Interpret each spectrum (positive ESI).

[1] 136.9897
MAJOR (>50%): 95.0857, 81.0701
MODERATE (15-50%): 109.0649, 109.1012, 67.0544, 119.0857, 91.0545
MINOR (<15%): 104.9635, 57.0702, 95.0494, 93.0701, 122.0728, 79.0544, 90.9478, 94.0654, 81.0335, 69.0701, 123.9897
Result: Neutral losses: CH4O to 104.9635, C2H6O to 90.9478. tR 69 s.

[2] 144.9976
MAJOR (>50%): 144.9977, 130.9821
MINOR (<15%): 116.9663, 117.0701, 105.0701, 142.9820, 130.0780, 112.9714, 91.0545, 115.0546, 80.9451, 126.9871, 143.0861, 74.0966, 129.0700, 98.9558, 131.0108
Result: Reads as inorganic or metal-containing ion. tR 70 s.

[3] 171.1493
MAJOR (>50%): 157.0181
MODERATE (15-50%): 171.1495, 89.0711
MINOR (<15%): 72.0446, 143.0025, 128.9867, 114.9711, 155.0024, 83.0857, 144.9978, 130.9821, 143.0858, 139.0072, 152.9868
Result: Best ion formula, uncertain: C9H19N2O+. Some main peaks are unassigned, so the spectrum may be mixed. tR 61 s.

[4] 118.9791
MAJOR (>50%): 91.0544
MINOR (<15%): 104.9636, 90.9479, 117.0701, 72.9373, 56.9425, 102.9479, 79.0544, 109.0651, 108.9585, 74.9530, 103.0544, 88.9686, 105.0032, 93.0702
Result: No annotation. tR 60 s.

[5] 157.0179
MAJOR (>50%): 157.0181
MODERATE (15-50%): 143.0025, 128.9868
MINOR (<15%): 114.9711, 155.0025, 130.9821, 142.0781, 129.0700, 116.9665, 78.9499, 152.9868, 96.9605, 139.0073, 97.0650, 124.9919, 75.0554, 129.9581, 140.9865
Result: Neutral losses: C2H4 to 128.9868, C3H6 to 114.9711. tR 75 s.

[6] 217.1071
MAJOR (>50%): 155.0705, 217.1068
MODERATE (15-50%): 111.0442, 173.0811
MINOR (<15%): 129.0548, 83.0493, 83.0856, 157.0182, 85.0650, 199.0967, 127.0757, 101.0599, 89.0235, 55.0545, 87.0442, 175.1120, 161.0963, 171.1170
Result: [M+H]+ of C10H16O5; a weak lead is Lactone G (AA-DEG), O=C1CCCCC(=O)OCCOCCO1 or something close to it. tR 72 s.
Peak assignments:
83.0493 C5H7O+
83.0856 C6H11+
85.0650 C5H9O+
111.0442 C6H7O2+
129.0548 C6H9O3+ loss of C4H8O2
155.0705 C8H11O3+ loss of C2H6O2
173.0811 C8H13O4+ loss of C2H4O
199.0967 C10H15O4+ loss of H2O
217.1068 C10H17O5+ (precursor)
Ranked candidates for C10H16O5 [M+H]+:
Lactone G (AA-DEG), O=C1CCCCC(=O)OCCOCCO1, p=0.46
not listed, p=0.54

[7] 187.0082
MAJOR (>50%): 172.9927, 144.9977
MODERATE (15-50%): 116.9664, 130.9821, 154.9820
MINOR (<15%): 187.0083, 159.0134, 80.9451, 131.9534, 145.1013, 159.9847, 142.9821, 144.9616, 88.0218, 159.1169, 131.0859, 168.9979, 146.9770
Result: Neutral losses: CH4O to 154.9820, C2H2O to 144.9977. tR 71 s.

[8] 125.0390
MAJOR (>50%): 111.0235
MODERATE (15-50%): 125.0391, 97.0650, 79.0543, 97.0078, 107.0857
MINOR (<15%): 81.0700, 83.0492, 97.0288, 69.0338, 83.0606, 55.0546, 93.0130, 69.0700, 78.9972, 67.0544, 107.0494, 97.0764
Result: Neutral losses: C2H4 to 97.0078. tR 73 s.

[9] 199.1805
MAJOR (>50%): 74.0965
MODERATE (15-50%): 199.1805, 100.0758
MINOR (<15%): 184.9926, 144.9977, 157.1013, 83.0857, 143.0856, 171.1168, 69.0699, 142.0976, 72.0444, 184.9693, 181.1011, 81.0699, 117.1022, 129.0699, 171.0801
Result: [M+H]+ of C11H22N2O; a weak lead is 3-cyclohexyl-1,1-diethylurea, CCN(CC)C(=O)NC1CCCCC1 or something close to it. tR 67 s.
Peak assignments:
69.0699 C5H9+
74.0965 C4H12N+
83.0857 C6H11+
100.0758 C5H10NO+ loss of C6H13N
199.1805 C11H23N2O+ (precursor)
Ranked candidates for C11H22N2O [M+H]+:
3-cyclohexyl-1,1-diethylurea, CCN(CC)C(=O)NC1CCCCC1, p=0.28
not listed, p=0.72

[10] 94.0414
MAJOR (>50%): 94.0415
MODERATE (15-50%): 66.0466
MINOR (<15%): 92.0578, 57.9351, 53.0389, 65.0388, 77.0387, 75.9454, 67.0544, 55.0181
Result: Neutral losses: CO to 66.0466. Small ions: 77.0387 C6H5+, 65.0388 C5H5+, 55.0181 C3H3O+, 53.0389 C4H5+. tR 66 s.

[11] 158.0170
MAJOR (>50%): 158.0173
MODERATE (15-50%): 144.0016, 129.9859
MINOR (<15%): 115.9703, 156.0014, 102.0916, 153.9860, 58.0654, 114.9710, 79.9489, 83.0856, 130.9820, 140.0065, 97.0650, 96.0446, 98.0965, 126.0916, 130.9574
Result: Reads as metal adduct ion. tR 76 s.

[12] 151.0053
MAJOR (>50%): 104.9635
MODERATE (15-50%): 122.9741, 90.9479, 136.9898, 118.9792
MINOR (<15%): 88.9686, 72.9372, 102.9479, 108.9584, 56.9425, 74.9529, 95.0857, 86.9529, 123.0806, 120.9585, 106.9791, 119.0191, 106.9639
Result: Reads as inorganic or metal-containing ion. tR 70 s.

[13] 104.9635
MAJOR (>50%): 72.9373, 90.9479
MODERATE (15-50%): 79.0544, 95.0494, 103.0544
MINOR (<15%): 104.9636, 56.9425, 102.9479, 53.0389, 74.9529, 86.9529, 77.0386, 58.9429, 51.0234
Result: Probably not a sample metabolite as such: iron adduct ion, FeCH5O2+. tR 75 s.

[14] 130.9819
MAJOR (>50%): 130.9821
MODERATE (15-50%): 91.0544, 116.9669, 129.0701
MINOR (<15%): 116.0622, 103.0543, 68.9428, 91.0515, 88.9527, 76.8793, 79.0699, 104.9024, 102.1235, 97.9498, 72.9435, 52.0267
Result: Unknown. tR 61 s.

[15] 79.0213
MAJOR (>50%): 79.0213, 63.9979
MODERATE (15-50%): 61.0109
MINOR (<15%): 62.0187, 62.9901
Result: [M+H]+ of C2H6OS: Dimethyl sulfoxide, C[S+](C)[O-]. tR 69 s.
Peak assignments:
61.0109 C2H5S+ loss of H2O
79.0213 C2H7OS+ (precursor)
Ranked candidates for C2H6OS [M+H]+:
Dimethyl sulfoxide, C[S+](C)[O-], p=0.90
not listed, p=0.10

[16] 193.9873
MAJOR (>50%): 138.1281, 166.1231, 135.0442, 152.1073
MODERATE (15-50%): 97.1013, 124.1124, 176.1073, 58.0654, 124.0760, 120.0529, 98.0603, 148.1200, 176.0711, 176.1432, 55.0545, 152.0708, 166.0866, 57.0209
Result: Unknown. tR 74 s.

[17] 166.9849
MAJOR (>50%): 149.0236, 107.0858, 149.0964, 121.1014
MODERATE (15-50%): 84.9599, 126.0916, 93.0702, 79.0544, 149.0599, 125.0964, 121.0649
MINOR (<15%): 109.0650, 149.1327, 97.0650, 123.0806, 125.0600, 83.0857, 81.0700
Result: No annotation. tR 74 s.

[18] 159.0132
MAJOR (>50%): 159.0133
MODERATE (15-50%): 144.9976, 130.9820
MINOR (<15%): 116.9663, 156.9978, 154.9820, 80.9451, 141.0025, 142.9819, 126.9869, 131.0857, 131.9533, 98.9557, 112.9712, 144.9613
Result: Reads as inorganic or metal-containing ion. This scan alone may not settle the call. tR 69 s.

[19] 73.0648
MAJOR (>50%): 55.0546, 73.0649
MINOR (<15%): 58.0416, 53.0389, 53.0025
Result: Ion C4H9O+, likely [M+H]+ of C4H8O; structure open. tR 70 s.
Peak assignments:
55.0546 C4H7+ loss of H2O
73.0649 C4H9O+ (precursor)
Ranked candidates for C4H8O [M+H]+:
Butanone, CCC(C)=O, p=0.47
2-methylpropanal, CC(C)C=O, p=0.11
not listed, p=0.42

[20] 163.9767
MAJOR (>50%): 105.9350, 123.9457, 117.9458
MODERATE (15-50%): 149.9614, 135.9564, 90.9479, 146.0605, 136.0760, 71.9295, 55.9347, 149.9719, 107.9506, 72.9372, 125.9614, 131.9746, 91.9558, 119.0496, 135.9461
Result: Reads as inorganic or metal-containing ion. tR 60 s.

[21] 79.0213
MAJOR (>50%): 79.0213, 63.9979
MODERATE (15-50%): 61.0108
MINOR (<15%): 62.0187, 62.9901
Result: [M+H]+ of C2H6OS: Dimethyl sulfoxide, C[S+](C)[O-]. tR 58 s.
Peak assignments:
61.0108 C2H5S+ loss of H2O
79.0213 C2H7OS+ (precursor)
Ranked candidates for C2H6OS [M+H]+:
Dimethyl sulfoxide, C[S+](C)[O-], p=0.90
not listed, p=0.10

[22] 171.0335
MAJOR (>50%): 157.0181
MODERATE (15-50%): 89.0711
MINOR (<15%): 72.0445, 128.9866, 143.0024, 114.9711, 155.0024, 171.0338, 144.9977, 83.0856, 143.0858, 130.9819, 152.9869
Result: Probably not a sample metabolite as such: calcium adduct ion, CaC7H10NNa+. tR 70 s.

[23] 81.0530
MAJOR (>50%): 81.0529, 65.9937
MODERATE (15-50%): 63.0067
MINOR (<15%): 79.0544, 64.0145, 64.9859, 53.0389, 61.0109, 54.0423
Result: Best ion formula, uncertain: C5H6N+. The selected precursor is its M+1 isotope peak. tR 61 s.

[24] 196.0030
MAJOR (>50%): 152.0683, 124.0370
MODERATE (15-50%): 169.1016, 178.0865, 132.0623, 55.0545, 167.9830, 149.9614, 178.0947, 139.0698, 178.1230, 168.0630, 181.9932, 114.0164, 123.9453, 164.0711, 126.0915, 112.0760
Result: Probably not a sample metabolite as such: iron adduct ion, FeC4H12O5+. This scan alone may not settle the call. tR 60 s.

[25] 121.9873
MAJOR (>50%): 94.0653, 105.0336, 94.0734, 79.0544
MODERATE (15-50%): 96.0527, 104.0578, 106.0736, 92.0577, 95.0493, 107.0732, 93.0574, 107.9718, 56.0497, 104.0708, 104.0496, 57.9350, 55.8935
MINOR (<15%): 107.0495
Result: No confident match or formula. tR 65 s.

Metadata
Acquired on: Q Exactive HF
Preparation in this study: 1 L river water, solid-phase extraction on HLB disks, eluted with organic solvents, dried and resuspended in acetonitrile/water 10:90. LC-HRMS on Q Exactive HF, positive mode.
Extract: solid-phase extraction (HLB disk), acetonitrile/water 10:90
Setting: river, Luxembourg monitoring
Method: LC-HRMS Q Exactive HF, positive mode
Material: river surface water
Dataset: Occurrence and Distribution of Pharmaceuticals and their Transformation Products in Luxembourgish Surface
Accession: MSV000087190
